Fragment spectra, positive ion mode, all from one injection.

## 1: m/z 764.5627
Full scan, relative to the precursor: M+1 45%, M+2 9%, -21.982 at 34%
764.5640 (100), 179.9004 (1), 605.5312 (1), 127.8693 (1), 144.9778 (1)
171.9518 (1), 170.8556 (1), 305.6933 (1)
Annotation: Best ion formula, uncertain: C42H79NNaO9+. This ion alone may not settle the call. Observed at 17.7 min. Energy setting: 25.

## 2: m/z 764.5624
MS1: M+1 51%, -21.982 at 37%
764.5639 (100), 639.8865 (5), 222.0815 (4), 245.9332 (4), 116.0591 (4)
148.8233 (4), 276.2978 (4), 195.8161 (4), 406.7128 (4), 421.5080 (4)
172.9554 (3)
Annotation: Best ion formula, uncertain: C42H79NNaO9+. This ion alone may not settle the call. Observed at 18.0 min. Energy setting: 25.

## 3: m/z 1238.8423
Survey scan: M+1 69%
259.1682 (100) C17H23O2+, 1129.8840 (31), 1223.0183 (21), 823.3324 (19), 282.0570 (19)
604.0674 (18), 725.0068 (18), 758.7388 (18), 498.0414 (17), 863.3179 (17)
300.9746 (17), 376.6554 (16)
Annotation: Best ion formula, uncertain: C63H113N11NaO12+. Confidence 0.57. Observed at 17.5 min. Energy setting: 25.
Candidates for C63H113N11O12 [M+Na]+, with the chance of each: Alisporivir, CC=CCC(C)C(O)C1C(=O)NC(CC)C(=O)N(C)C(C)C(=O)N(CC)C(C(C)C)C(=O)NC(C(C)C)C(=O)N(C)C(CC(C)C)C(=O)NC(C)C(=O)NC(C)C(=O)N(C)C(CC(C)C)C(=O)N(C)C(CC(C)C)C(=O)N(C)C(C(C)C)C(=O)N1C (0.30); CC=CCC(C)C(O)C1C(=O)NC(CC)C(=O)N(C)C(C)C(=O)N(C)C(CC(C)C)C(=O)NC(C(C)C)C(=O)N(C)C(CC(C)C)C(=O)NC(C)C(=O)NC(C)C(=O)N(C)C(CC(C)C)C(=O)N(C)C(CC(C)C)C(=O)N(C)C(C(C)C)C(=O)N1C (0.04); something else (0.66)

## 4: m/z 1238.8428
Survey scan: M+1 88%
259.1683 (100) C17H23O2+, 1129.8973 (15), 744.7045 (9), 331.3649 (8), 485.2720 (8)
235.7606 (8), 1084.4648 (8), 726.5501 (8), 181.1570 (7) C12H21O+, 285.7836 (7)
Annotation: Likely formula C63H113N11O12 ([M+Na]+, ion C63H113N11NaO12+). Class: Peptidomimetics. Confidence 0.71. Observed at 17.2 min. Energy setting: 25.
Candidates for C63H113N11O12 [M+Na]+, with the chance of each: Alisporivir, CC=CCC(C)C(O)C1C(=O)NC(CC)C(=O)N(C)C(C)C(=O)N(CC)C(C(C)C)C(=O)NC(C(C)C)C(=O)N(C)C(CC(C)C)C(=O)NC(C)C(=O)NC(C)C(=O)N(C)C(CC(C)C)C(=O)N(C)C(CC(C)C)C(=O)N(C)C(C(C)C)C(=O)N1C (0.30); CC=CCC(C)C(O)C1C(=O)NC(CC)C(=O)N(C)C(C)C(=O)N(C)C(CC(C)C)C(=O)NC(C(C)C)C(=O)N(C)C(CC(C)C)C(=O)NC(C)C(=O)NC(C)C(=O)N(C)C(CC(C)C)C(=O)N(C)C(CC(C)C)C(=O)N(C)C(C(C)C)C(=O)N1C (0.03); something else (0.67)

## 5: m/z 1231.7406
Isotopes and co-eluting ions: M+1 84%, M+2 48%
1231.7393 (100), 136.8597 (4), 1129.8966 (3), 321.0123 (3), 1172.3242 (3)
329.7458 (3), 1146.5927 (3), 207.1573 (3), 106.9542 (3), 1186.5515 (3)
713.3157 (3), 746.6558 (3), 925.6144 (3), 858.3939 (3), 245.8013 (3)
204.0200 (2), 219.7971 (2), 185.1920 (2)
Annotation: Best ion formula, uncertain: C61H105KN10NaO12+. This ion alone may not settle the call. Observed at 17.4 min. Energy setting: 25.

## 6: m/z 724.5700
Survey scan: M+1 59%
262.2526 (100) C18H32N+, 724.5707 (66) C42H78NO8+ (precursor), 544.5068 (62) C36H66NO2+, 546.5201 (18) C36H68NO2+, 562.5178 (17) C36H68NO3+
103.8759 (7), 419.7325 (7), 681.3386 (7), 528.8485 (7), 631.8259 (7)
130.0715 (7), 284.2768 (6), 336.1063 (6), 683.4656 (6), 180.7774 (6)
178.0789 (6)
Annotation: A weak lead: HexCer 36:3;O2, C42H77NO8, [M+H]+. Confidence 0.60. Observed at 17.6 min. Energy setting: 25.

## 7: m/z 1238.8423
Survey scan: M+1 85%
259.1684 (100) C17H23O2+, 1238.8389 (39) C63H113N11NaO12+ (precursor), 1129.8666 (4), 1086.8564 (4), 679.1622 (3)
272.3288 (3), 697.7184 (3), 540.1052 (3), 139.9582 (3), 418.5013 (3)
165.1730 (2), 185.9926 (2)
Annotation: Best ion formula, uncertain: C63H113N11NaO12+. Confidence 0.66. Observed at 17.2 min. Energy setting: 25.
Candidates for C63H113N11O12 [M+Na]+, with the chance of each: Alisporivir, CC=CCC(C)C(O)C1C(=O)NC(CC)C(=O)N(C)C(C)C(=O)N(CC)C(C(C)C)C(=O)NC(C(C)C)C(=O)N(C)C(CC(C)C)C(=O)NC(C)C(=O)NC(C)C(=O)N(C)C(CC(C)C)C(=O)N(C)C(CC(C)C)C(=O)N(C)C(C(C)C)C(=O)N1C (0.30); something else (0.70)

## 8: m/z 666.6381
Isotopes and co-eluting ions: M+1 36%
666.6378 (100) C42H84NO4+ (precursor), 311.2939 (94) C20H39O2+, 312.2975 (9), 202.9927 (6), 440.3411 (6)
482.4877 (5), 116.9144 (5), 383.2934 (4), 164.9399 (4)
Annotation: Best ion formula, uncertain: C42H84NO4+. Class: Fatty Acyls. Confidence 0.82. Observed at 18.2 min. Energy setting: 25.
Candidates for C42H84NO4 [M]+, with the chance of each: dimethylbis[2-(octadecanoyloxy)ethyl]azanium, CCCCCCCCCCCCCCCCCC(=O)OCC[N+](C)(C)CCOC(=O)CCCCCCCCCCCCCCCCC (0.17); something else (0.83)

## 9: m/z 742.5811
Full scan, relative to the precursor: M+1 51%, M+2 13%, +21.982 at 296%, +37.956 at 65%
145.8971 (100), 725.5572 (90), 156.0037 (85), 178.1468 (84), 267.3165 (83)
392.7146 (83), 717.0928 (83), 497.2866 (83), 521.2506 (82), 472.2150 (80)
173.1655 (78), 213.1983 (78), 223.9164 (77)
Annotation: Best ion formula, uncertain: C42H80NO9+. This ion alone may not settle the call. Much of the strong signal is not assigned to this ion. Observed at 17.7 min. Energy setting: 25.

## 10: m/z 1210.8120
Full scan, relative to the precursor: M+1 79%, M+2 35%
259.1684 (100) C17H23O2+, 1129.9156 (3), 897.5796 (2), 731.4163 (2), 471.2377 (2)
203.1063 (2), 415.1742 (2)
Annotation: Best ion formula, uncertain: C61H109N11NaO12+. A better scan would help confirm this. Confidence 0.70. Observed at 17.4 min. Energy setting: 25.
Candidates for C61H109N11O12 [M+Na]+, with the chance of each: Cyclosporin B, CC=CCC(C)C(O)C1C(=O)NC(C)C(=O)N(C)CC(=O)N(C)C(CC(C)C)C(=O)NC(C(C)C)C(=O)N(C)C(CC(C)C)C(=O)NC(C)C(=O)NC(C)C(=O)N(C)C(CC(C)C)C(=O)N(C)C(CC(C)C)C(=O)N(C)C(C(C)C)C(=O)N1C (0.14); Cyclosporin E, CC=CCC(C)C(O)C1C(=O)NC(CC)C(=O)N(C)CC(=O)N(C)C(CC(C)C)C(=O)NC(C(C)C)C(=O)N(C)C(CC(C)C)C(=O)NC(C)C(=O)NC(C)C(=O)N(C)C(CC(C)C)C(=O)N(C)C(CC(C)C)C(=O)NC(C(C)C)C(=O)N1C (0.05); cyclosporin A metabolite M21, CC=CCC(C)C(O)C1C(=O)NC(CC)C(=O)N(C)CC(=O)NC(CC(C)C)C(=O)NC(C(C)C)C(=O)N(C)C(CC(C)C)C(=O)NC(C)C(=O)NC(C)C(=O)N(C)C(CC(C)C)C(=O)N(C)C(CC(C)C)C(=O)N(C)C(C(C)C)C(=O)N1C (0.03); something else (0.78)

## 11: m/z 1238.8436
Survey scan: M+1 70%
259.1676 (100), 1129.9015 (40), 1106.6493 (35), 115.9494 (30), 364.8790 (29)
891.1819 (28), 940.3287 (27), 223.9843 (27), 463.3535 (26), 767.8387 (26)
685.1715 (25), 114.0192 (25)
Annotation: Likely formula C63H113N11O12 ([M+Na]+, ion C63H113N11NaO12+). Much of the strong signal is not assigned to this ion. Observed at 17.6 min. Energy setting: 25.

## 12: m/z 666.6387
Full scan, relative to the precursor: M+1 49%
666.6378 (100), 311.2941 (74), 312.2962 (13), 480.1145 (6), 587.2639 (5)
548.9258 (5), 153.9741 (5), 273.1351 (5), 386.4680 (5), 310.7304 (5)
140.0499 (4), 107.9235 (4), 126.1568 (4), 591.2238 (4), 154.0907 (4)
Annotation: Best ion formula, uncertain: C42H84NO4+. Observed at 18.1 min. Energy setting: 25.

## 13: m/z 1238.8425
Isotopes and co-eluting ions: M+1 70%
259.1687 (100) C17H23O2+, 1129.8854 (14), 216.1343 (10) C12H19NNaO+, 527.2830 (10), 568.4684 (9)
730.3729 (9), 1119.3014 (9), 337.4109 (9), 915.6428 (8), 418.0883 (8)
589.6763 (8), 254.7661 (8), 424.8729 (7)
Annotation: Likely formula C63H113N11O12 ([M+Na]+, ion C63H113N11NaO12+). Confidence 0.77. Observed at 17.1 min. Energy setting: 25.
Candidates for C63H113N11O12 [M+Na]+, with the chance of each: Alisporivir, CC=CCC(C)C(O)C1C(=O)NC(CC)C(=O)N(C)C(C)C(=O)N(CC)C(C(C)C)C(=O)NC(C(C)C)C(=O)N(C)C(CC(C)C)C(=O)NC(C)C(=O)NC(C)C(=O)N(C)C(CC(C)C)C(=O)N(C)C(CC(C)C)C(=O)N(C)C(C(C)C)C(=O)N1C (0.30); CC=CCC(C)C(O)C1C(=O)NC(CC)C(=O)N(C)C(C)C(=O)N(C)C(CC(C)C)C(=O)NC(C(C)C)C(=O)N(C)C(CC(C)C)C(=O)NC(C)C(=O)NC(C)C(=O)N(C)C(CC(C)C)C(=O)N(C)C(CC(C)C)C(=O)N(C)C(C(C)C)C(=O)N1C (0.08); CC=CCC(C)C(O)C1C(=O)NC(CC)C(=O)N(C)CC(=O)N(C)C(CC(C)C)C(=O)NC(C(C)C)C(=O)N(C)C(CC(C)C)C(=O)NC(C)C(=O)N(C)C(C)C(=O)N(C)C(CC(C)C)C(=O)N(C)C(CC(C)C)C(=O)N(C)C(C(C)C)C(=O)N1C (0.04); Cyclosporin D, CC=CCC(C)C(O)C1C(=O)NC(C(C)C)C(=O)N(C)CC(=O)N(C)C(CC(C)C)C(=O)NC(C(C)C)C(=O)N(C)C(CC(C)C)C(=O)NC(C)C(=O)NC(C)C(=O)N(C)C(CC(C)C)C(=O)N(C)C(CC(C)C)C(=O)N(C)C(C(C)C)C(=O)N1C (0.03); something else (0.55)

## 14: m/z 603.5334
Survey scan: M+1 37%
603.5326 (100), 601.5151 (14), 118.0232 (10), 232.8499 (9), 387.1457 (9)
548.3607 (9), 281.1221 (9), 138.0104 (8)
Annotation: Best ion formula, uncertain: C39H71O4+. Observed at 18.8 min. Energy setting: 25.

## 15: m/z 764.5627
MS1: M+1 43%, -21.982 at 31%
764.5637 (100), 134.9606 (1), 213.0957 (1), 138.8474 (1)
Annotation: Best ion formula, uncertain: C42H79NNaO9+. This ion alone may not settle the call. Observed at 17.6 min. Energy setting: 25.

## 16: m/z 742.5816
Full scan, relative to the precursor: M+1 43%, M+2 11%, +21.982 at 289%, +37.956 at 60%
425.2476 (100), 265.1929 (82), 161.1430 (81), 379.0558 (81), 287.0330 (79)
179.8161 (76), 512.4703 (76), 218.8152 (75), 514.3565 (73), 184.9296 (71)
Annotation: Ion formula C42H80NO9+; adduct and structure open. This ion alone may not settle the call. Much of the strong signal is not assigned to this ion. Observed at 17.8 min. Energy setting: 25.

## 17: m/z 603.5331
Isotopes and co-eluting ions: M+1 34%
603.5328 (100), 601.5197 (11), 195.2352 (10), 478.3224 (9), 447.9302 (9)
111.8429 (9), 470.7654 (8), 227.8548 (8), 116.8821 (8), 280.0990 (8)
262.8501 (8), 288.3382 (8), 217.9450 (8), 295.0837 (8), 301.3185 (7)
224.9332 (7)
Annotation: Likely inorganic or metal-containing ion. Confidence 0.65. Observed at 18.9 min. Energy setting: 25.

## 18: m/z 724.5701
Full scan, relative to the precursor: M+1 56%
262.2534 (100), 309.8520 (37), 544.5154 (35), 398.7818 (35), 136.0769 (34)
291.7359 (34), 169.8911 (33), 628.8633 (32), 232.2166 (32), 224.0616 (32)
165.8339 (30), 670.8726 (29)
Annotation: Best ion formula, uncertain: C42H78NO8+. Observed at 18.0 min. Energy setting: 25.

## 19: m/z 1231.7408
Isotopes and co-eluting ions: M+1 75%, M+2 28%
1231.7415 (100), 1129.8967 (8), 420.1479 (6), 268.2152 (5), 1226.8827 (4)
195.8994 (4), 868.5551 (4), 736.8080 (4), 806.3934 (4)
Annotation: Best ion formula, uncertain: C61H105KN10NaO12+. This ion alone may not settle the call. Observed at 17.4 min. Energy setting: 25.

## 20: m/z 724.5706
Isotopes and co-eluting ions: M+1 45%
262.2523 (100) C18H32N+, 724.5700 (75) C42H78NO8+ (precursor), 544.5075 (57) C36H66NO2+, 562.5175 (19) C36H68NO3+, 546.5252 (17)
300.2891 (8) C18H38NO2+, 245.2226 (5), 280.2612 (5) C18H34NO+, 675.0933 (5), 510.1121 (5)
532.4994 (5), 667.6478 (4), 106.9088 (4), 446.9710 (4), 473.8373 (4)
522.7416 (4), 170.9211 (4), 397.1654 (4)
Annotation: A weak lead: HexCer 36:3;O2, C42H77NO8, [M+H]+. Confidence 0.62. Observed at 17.8 min. Energy setting: 25.

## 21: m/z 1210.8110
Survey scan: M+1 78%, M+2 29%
259.1682 (100) C17H23O2+, 1129.9421 (17), 557.8301 (11), 257.1550 (10), 578.8801 (10)
145.9987 (9), 1007.9097 (9), 256.1523 (9), 329.9713 (9), 586.7904 (9)
1021.1548 (9), 256.2784 (8), 155.1728 (8), 130.8283 (8)
Annotation: Best ion formula, uncertain: C61H109N11NaO12+. A better scan would help confirm this. Confidence 0.70. Observed at 17.1 min. Energy setting: 25.
Candidates for C61H109N11O12 [M+Na]+, with the chance of each: Cyclosporin B, CC=CCC(C)C(O)C1C(=O)NC(C)C(=O)N(C)CC(=O)N(C)C(CC(C)C)C(=O)NC(C(C)C)C(=O)N(C)C(CC(C)C)C(=O)NC(C)C(=O)NC(C)C(=O)N(C)C(CC(C)C)C(=O)N(C)C(CC(C)C)C(=O)N(C)C(C(C)C)C(=O)N1C (0.14); Cyclosporin E, CC=CCC(C)C(O)C1C(=O)NC(CC)C(=O)N(C)CC(=O)N(C)C(CC(C)C)C(=O)NC(C(C)C)C(=O)N(C)C(CC(C)C)C(=O)NC(C)C(=O)NC(C)C(=O)N(C)C(CC(C)C)C(=O)N(C)C(CC(C)C)C(=O)NC(C(C)C)C(=O)N1C (0.05); cyclosporin A metabolite M21, CC=CCC(C)C(O)C1C(=O)NC(CC)C(=O)N(C)CC(=O)NC(CC(C)C)C(=O)NC(C(C)C)C(=O)N(C)C(CC(C)C)C(=O)NC(C)C(=O)NC(C)C(=O)N(C)C(CC(C)C)C(=O)N(C)C(CC(C)C)C(=O)N(C)C(C(C)C)C(=O)N1C (0.03); something else (0.78)

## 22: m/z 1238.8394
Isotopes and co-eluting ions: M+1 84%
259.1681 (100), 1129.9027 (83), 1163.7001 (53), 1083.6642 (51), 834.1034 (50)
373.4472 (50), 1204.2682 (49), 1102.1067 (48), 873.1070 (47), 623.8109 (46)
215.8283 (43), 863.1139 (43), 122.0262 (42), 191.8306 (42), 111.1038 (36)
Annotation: Best ion formula, uncertain: C63H113N11NaO12+. A better scan would help confirm this. Much of the strong signal is not assigned to this ion. Observed at 17.7 min. Energy setting: 25.

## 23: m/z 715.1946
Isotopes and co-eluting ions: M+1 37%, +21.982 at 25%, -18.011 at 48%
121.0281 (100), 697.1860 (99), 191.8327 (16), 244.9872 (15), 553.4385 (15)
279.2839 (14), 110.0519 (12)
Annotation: Tentative formulas, best first: C31H37F2N2O13S+ 0.87; C33H35N2O16+ 0.13. Top candidate: [M+H]+ of C31H36F2N2O13S. Observed at 18.9 min. Energy setting: 25.

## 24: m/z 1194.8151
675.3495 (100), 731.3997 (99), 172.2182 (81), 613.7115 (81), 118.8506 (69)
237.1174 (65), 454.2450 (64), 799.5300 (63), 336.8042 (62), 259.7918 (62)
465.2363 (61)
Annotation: Best ion formula, uncertain: C73H112NO12+. Much of the strong signal is not assigned to this ion. Observed at 18.2 min. Energy setting: 25.

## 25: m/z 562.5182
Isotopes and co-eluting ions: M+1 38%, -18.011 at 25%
262.2525 (100) C18H32N+, 562.5183 (75) C36H68NO3+ (precursor), 544.5031 (33), 280.2638 (17), 142.0202 (14)
509.0556 (14), 232.2091 (13)
Annotation: Likely formula C36H67NO3 ([M+H]+, ion C36H68NO3+). A better scan would help confirm this. Confidence 0.79. Observed at 17.9 min. Energy setting: 25.

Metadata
Sample origin: Hevea pauciflora
Mass spectrometer: Thermo LTQ XL
Study design: Latex lipidomes of six Hevea species and varieties were compared to find lipid differences that may underlie latex properties. H. brasiliensis was compared with related Hevea species, using three biological replicates per sample.
Run details: method: positive mode, reversed phase C18; material: latex; species: H. pauciflora; chromatography: Reversed phase; CERI L-column3 C18 Metal-Free column (100 x 2mm, 2µm)
Project: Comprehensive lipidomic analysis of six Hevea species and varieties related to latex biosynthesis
